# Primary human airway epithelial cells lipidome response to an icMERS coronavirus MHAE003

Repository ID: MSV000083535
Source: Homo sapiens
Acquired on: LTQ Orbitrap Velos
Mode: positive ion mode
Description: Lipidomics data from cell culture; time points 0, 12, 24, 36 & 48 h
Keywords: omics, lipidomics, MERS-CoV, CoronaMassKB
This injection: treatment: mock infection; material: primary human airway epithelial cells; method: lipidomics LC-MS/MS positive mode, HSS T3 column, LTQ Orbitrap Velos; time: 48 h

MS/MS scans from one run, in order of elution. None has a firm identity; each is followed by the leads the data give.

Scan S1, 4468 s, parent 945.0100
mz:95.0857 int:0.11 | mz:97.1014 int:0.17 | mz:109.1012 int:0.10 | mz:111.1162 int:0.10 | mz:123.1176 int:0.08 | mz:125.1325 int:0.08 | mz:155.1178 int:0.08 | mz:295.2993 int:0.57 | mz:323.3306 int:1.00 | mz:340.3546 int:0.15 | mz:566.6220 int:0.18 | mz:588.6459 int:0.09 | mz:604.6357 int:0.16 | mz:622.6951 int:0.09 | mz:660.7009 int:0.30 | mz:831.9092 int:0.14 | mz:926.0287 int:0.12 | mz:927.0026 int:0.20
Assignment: Neutral losses: H2O to 927.0026. Small ions: 125.1325 C9H17+, 123.1176 C9H15+, 111.1162 C8H15+, 109.1012 C8H13+, 97.1014 C7H13+, 95.0857 C7H11+.

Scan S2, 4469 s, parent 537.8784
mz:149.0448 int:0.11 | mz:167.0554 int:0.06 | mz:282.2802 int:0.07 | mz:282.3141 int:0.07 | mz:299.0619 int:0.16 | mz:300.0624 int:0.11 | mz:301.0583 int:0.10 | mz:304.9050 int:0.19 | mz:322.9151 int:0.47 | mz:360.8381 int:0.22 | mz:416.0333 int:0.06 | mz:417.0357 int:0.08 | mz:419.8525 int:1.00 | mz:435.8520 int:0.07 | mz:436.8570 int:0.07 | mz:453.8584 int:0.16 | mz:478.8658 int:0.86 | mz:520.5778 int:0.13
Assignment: Likely inorganic or metal-containing ion.

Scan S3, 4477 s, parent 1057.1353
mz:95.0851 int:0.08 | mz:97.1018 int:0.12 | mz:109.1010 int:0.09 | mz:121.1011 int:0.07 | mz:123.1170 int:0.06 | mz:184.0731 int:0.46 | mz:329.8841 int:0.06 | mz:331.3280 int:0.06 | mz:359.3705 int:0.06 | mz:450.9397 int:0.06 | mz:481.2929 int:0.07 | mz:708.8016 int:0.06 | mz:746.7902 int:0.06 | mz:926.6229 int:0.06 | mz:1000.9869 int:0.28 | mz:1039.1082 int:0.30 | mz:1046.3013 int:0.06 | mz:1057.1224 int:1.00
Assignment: Small ions: 123.1170 C9H15+, 121.1011 C9H13+, 109.1010 C8H13+, 97.1018 C7H13+, 95.0851 C7H11+.

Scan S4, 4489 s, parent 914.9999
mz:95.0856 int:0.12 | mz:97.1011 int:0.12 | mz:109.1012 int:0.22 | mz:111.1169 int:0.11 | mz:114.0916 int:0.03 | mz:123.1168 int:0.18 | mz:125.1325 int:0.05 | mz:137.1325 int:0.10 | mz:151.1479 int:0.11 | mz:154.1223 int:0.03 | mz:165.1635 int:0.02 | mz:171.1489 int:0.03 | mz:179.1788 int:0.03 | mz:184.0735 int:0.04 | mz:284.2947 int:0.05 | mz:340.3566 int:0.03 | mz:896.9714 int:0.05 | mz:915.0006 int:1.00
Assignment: Small ions: 165.1635 C12H21+, 151.1479 C11H19+, 137.1325 C10H17+, 125.1325 C9H17+, 123.1168 C9H15+, 114.0916 C6H12NO+, 111.1169 C8H15+, 109.1012 C8H13+, 97.1011 C7H13+, 95.0856 C7H11+.

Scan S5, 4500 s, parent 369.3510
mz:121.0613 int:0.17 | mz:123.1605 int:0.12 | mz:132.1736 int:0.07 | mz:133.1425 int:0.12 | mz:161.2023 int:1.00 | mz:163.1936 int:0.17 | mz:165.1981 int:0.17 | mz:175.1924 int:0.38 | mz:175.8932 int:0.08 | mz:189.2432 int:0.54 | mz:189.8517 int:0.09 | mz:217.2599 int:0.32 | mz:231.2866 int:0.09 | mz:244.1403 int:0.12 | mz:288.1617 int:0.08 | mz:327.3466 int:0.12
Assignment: Composition C27H45+; not identified further. A better scan would help confirm this. Much of the strong signal is not assigned to this ion.

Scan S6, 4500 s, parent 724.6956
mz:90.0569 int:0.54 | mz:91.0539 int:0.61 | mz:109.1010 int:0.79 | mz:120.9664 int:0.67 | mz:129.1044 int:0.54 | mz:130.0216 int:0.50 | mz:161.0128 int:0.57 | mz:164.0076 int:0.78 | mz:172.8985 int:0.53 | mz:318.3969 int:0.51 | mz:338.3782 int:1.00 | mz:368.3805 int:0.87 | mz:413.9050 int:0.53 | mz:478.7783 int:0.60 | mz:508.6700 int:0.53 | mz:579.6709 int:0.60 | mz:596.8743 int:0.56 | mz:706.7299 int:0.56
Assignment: Tentative composition C49H90NO2+.

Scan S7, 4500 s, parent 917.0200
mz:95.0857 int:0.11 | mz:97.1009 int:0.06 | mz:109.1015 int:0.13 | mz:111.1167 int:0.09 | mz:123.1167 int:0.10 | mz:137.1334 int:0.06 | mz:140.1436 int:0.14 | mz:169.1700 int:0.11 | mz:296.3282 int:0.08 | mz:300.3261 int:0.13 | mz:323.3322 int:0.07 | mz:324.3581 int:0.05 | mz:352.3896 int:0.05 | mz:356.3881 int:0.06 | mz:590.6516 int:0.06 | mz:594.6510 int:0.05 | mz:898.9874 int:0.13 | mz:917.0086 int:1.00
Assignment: Small ions: 169.1700 C10H21N2+, 140.1436 C9H18N+, 137.1334 C10H17+, 123.1167 C9H15+, 111.1167 C8H15+, 109.1015 C8H13+, 97.1009 C7H13+, 95.0857 C7H11+.

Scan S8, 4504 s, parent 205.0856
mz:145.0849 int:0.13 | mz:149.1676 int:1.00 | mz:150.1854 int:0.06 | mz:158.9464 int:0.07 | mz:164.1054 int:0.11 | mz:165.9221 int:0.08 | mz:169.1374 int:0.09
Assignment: C12H13O3+; most likely C12H12O3 as [M+H]+. No structure assigned. Much of the strong signal is not assigned to this ion.

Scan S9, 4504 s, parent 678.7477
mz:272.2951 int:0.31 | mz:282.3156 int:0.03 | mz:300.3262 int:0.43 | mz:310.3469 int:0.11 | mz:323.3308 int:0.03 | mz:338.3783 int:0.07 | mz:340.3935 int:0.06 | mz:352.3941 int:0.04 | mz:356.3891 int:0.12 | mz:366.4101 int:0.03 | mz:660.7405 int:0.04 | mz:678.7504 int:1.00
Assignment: Ranked ion formulas (unconfirmed): C46H96NO+ 0.86. The first would be C46H95NO as [M+H]+. Under C46H96NO+: assigned ions: 660.7405 C46H94N+, 366.4101 C25H52N+, 356.3891 C23H50NO+, 352.3941 C24H50N+, 340.3935 C23H50N+, 338.3783 C23H48N+, 323.3308 C22H43O+, 310.3469 C21H44N+, 300.3262 C19H42NO+, 282.3156 C19H40N+, 272.2951 C17H38NO+.

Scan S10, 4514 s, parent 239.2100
mz:98.0965 int:0.04 "C6H12N+" | mz:116.9680 int:0.03 | mz:124.1120 int:0.08 "C8H14N+" | mz:125.0960 int:0.05 "C8H13O+" | mz:126.1276 int:0.04 "C8H16N+" | mz:127.1309 int:0.03 | mz:138.1275 int:0.05 "C9H16N+" | mz:139.1117 int:0.06 "C9H15O+" | mz:139.1231 int:0.03 "C8H15N2+" | mz:164.1433 int:0.07 "C11H18N+ loss of C3H9NO" | mz:178.1590 int:0.03 "C12H20N+ loss of C2H7NO" | mz:182.1538 int:0.37 "C11H20NO+ loss of C3H7N" | mz:196.0396 int:0.02 | mz:196.1695 int:0.11 "C12H22NO+ loss of C2H5N" | mz:197.0407 int:0.05 | mz:221.2012 int:0.09 "C14H25N2+ loss of H2O" | mz:222.1850 int:0.13 "C14H24NO+ loss of NH3" | mz:239.2116 int:1.00 "C14H27N2O+ (precursor)"
Assignment: C14H27N2O+; most likely C14H26N2O as [M+H]+. No structure assigned.

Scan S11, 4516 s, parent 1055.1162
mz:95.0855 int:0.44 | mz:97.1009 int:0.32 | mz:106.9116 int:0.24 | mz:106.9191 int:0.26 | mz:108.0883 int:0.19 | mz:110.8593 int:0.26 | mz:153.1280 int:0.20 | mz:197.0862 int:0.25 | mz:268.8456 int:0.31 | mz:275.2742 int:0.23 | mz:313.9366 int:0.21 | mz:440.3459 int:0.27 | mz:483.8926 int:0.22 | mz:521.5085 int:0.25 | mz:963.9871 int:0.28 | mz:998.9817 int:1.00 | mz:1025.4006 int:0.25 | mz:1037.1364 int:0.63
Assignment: Small ions: 153.1280 C10H17O+, 97.1009 C7H13+, 95.0855 C7H11+.

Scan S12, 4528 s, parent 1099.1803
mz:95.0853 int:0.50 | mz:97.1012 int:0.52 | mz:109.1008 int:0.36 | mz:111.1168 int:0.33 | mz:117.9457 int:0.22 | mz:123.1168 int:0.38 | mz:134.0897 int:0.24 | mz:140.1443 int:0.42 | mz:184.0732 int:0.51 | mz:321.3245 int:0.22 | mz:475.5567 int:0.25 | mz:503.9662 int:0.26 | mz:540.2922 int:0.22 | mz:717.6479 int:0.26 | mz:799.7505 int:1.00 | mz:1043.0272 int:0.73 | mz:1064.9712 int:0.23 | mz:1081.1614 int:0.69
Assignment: Small ions: 140.1443 C9H18N+, 123.1168 C9H15+, 111.1168 C8H15+, 109.1008 C8H13+, 97.1012 C7H13+, 95.0853 C7H11+.

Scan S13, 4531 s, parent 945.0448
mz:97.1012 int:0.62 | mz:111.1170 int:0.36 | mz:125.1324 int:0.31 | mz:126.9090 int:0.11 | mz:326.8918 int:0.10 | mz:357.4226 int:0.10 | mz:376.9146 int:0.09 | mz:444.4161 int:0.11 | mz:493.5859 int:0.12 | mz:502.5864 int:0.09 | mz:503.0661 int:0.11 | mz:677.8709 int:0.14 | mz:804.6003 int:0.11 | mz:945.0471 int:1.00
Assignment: Small ions: 125.1324 C9H17+, 111.1170 C8H15+, 97.1012 C7H13+.

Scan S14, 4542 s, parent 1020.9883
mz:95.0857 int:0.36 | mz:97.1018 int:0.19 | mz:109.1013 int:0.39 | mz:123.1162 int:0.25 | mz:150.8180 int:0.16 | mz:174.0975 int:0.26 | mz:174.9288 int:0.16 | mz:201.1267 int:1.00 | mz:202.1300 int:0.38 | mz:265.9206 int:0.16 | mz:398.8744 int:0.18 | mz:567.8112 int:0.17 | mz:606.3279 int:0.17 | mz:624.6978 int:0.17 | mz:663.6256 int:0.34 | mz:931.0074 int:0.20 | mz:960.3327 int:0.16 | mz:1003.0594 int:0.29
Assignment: Tentative composition C65H130NO6+.

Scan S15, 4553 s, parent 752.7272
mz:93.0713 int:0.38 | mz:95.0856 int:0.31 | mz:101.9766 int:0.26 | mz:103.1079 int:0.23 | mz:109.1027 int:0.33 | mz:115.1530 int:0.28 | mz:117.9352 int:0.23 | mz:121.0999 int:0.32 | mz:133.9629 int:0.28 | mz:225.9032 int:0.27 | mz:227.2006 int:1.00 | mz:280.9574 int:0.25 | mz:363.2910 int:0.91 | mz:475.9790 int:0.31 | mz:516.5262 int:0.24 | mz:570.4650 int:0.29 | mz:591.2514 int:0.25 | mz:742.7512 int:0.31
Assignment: Tentatively the lipid CE 24:1 (C51H90O2, [M+NH4]+).

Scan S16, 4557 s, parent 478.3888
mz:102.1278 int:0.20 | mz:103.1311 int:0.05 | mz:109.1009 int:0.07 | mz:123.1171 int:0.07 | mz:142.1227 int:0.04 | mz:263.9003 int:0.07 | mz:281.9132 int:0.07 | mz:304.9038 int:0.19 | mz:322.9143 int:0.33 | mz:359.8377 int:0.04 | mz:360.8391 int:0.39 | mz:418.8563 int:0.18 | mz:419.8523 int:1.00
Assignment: Small ions: 123.1171 C9H15+, 109.1009 C8H13+, 102.1278 C6H16N+.

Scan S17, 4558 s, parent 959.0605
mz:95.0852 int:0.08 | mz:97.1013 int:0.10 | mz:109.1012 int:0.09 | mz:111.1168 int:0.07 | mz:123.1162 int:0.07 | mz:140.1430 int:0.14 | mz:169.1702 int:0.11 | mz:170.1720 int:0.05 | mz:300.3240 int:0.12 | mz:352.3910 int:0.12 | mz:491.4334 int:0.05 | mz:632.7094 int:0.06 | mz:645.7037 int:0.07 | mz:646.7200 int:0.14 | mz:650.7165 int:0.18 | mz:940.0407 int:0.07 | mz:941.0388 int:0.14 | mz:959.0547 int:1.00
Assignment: Small ions: 169.1702 C10H21N2+, 140.1430 C9H18N+, 123.1162 C9H15+, 111.1168 C8H15+, 109.1012 C8H13+, 97.1013 C7H13+, 95.0852 C7H11+.

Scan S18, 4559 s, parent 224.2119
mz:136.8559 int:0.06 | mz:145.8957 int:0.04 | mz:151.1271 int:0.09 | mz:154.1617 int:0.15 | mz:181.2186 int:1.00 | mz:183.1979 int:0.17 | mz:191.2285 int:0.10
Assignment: Composition C13H26N3+; not identified further. A better scan would help confirm this. Much of the strong signal is not assigned to this ion.

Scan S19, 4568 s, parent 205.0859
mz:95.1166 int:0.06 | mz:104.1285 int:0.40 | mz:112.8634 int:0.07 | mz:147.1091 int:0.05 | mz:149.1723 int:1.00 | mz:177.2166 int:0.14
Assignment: Tentative composition C12H13O3+. A better scan would help confirm this. Much of the strong signal is not assigned to this ion.

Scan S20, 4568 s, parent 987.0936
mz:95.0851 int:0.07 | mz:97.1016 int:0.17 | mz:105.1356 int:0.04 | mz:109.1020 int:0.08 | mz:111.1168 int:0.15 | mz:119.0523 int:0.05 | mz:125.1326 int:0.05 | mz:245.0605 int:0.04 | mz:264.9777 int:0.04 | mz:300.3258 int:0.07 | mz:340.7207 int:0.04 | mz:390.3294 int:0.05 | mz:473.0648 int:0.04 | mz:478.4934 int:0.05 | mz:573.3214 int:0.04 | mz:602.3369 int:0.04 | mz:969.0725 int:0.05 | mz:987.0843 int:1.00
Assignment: Small ions: 125.1326 C9H17+, 111.1168 C8H15+, 109.1020 C8H13+, 97.1016 C7H13+, 95.0851 C7H11+.

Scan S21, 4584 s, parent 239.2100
mz:98.0965 int:0.15 "C6H12N+" | mz:116.9680 int:0.12 | mz:117.9714 int:0.04 | mz:124.1121 int:0.15 "C8H14N+" | mz:125.0961 int:0.17 "C8H13O+" | mz:126.1277 int:0.09 "C8H16N+" | mz:127.1310 int:0.06 | mz:138.1277 int:0.12 "C9H16N+" | mz:139.1117 int:0.21 "C9H15O+" | mz:139.1230 int:0.06 "C8H15N2+" | mz:164.1435 int:0.14 "C11H18N+ loss of C3H9NO" | mz:178.1590 int:0.06 "C12H20N+ loss of C2H7NO" | mz:182.1539 int:0.74 "C11H20NO+ loss of C3H7N" | mz:196.1695 int:0.22 "C12H22NO+ loss of C2H5N" | mz:197.0410 int:0.06 | mz:221.2011 int:0.10 "C14H25N2+ loss of H2O" | mz:222.1851 int:0.26 "C14H24NO+ loss of NH3" | mz:239.2117 int:1.00 "C14H27N2O+ (precursor)"
Assignment: C14H27N2O+; most likely C14H26N2O as [M+H]+. No structure assigned.

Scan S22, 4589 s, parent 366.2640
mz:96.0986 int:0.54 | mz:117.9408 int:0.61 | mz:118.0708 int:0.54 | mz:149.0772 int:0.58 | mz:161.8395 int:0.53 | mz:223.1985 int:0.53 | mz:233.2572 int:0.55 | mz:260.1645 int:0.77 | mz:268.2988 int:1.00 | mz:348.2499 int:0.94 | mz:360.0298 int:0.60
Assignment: Tentative composition C21H36NO4+. A better scan would help confirm this.

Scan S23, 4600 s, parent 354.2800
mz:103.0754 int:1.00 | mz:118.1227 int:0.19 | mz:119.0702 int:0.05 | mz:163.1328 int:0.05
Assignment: Small ions: 163.1328 C8H19O3+, 119.0702 C5H11O3+, 118.1227 C6H16NO+.

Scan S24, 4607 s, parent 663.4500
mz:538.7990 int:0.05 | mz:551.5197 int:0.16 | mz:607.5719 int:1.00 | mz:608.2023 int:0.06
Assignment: Composition C42H64O4P+; not identified further. A better scan would help confirm this. Much of the strong signal is not assigned to this ion.

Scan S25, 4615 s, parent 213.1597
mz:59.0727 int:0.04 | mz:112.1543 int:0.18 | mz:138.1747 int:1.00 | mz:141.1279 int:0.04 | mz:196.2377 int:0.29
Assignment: Composition C11H21N2O2+; not identified further. A better scan would help confirm this. Much of the strong signal is not assigned to this ion.
